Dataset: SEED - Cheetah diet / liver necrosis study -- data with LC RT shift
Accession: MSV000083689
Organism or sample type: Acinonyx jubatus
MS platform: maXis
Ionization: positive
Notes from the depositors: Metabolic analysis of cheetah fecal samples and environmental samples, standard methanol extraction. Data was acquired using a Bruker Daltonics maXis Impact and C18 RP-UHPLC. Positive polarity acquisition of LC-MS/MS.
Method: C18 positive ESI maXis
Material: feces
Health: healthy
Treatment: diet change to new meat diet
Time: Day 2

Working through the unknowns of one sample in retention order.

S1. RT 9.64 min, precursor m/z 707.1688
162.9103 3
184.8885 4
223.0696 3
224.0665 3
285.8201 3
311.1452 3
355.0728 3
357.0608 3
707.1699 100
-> Reads as siloxane background ion. A better scan would help confirm this.

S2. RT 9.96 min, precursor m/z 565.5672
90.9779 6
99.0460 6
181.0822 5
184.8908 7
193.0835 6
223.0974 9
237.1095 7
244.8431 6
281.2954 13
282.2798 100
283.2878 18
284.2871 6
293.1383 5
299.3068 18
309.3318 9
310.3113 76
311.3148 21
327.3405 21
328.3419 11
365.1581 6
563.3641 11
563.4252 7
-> Tentative composition C36H73N2O2+. This spectrum alone may not be enough to confirm it.
Candidates for C36H72N2O2 [M+H]+, with the chance of each: N-[2-(hexadecanoylamino)ethyl]octadecanamide, CCCCCCCCCCCCCCCCCC(=O)NCCNC(=O)CCCCCCCCCCCCCCC: 0.11 | CCCCCCCCCCCCCCCC(=O)NCCN(CC)C(=O)CCCCCCCCCCCCCCC (in silico): 0.05 | something else: 0.84
Annotated peaks: 310.3113 C20H40NO+ | 299.3068 C18H39N2O+ | 282.2798 C18H36NO+ | 281.2954 C18H37N2+

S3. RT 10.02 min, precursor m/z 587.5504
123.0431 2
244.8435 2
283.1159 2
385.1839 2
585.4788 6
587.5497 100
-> Reads as inorganic or metal-containing ion. A better scan would help confirm this.

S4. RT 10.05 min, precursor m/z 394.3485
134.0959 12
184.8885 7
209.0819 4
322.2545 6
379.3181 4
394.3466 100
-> [M+H]+ of C28H43N; best candidate, uncertain: DODPA, CC(C)(C)CC(C)(C)c1ccc(Nc2ccc(C(C)(C)CC(C)(C)C)cc2)cc1.
Candidates for C28H43N [M+H]+, with the chance of each: DODPA, CC(C)(C)CC(C)(C)c1ccc(Nc2ccc(C(C)(C)CC(C)(C)C)cc2)cc1: 0.59 | something else: 0.41
Annotated peaks: 394.3466 C28H44N+ (precursor) | 322.2545 C23H32N+ | 134.0959 C9H12N+

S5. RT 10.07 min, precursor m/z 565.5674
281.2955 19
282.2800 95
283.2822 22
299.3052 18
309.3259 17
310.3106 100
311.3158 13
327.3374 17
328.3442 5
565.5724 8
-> [M+H]+ of C36H72N2O2; probably N-[2-(hexadecanoylamino)ethyl]octadecanamide, CCCCCCCCCCCCCCCCCC(=O)NCCNC(=O)CCCCCCCCCCCCCCC or a near isomer. Class: Fatty Acyls.
Candidates for C36H72N2O2 [M+H]+, with the chance of each: N-[2-(hexadecanoylamino)ethyl]octadecanamide, CCCCCCCCCCCCCCCCCC(=O)NCCNC(=O)CCCCCCCCCCCCCCC: 0.73 | something else: 0.27
Annotated peaks: 565.5724 C36H73N2O2+ (precursor) | 327.3374 C20H43N2O+ | 310.3106 C20H40NO+ | 309.3259 C20H41N2+ | 299.3052 C18H39N2O+ | 282.2800 C18H36NO+ | 281.2955 C18H37N2+

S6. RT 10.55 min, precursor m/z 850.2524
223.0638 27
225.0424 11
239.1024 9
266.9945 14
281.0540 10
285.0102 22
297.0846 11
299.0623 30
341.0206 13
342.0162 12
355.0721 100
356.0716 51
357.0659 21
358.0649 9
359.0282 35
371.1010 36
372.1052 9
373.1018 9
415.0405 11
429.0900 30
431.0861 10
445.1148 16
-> Reads as siloxane background ion.

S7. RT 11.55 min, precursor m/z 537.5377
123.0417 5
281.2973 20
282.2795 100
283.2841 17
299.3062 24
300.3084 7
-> Tentative composition C34H69N2O2+. A better scan would help confirm this.
Candidates for C34H68N2O2 [M+H]+, with the chance of each: N-[2-(hexadecanoylamino)ethyl]hexadecanamide, CCCCCCCCCCCCCCCC(=O)NCCNC(=O)CCCCCCCCCCCCCCC: 0.32 | 2-hexyl-N-[2-(2-hexyldecanoylamino)ethyl]decanamide, CCCCCCCCC(CCCCCC)C(=O)NCCNC(=O)C(CCCCCC)CCCCCCCC: 0.05 | something else: 0.63
Annotated peaks: 299.3062 C18H39N2O+ | 282.2795 C18H36NO+

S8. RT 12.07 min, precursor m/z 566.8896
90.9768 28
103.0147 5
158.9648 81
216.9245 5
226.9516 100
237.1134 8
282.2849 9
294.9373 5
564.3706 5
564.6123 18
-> Reads as inorganic or metal-containing ion.

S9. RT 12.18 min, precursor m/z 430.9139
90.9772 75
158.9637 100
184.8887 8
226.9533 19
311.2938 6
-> Probably not a sample metabolite as such: salt cluster ion, C6H6O12Na7+.
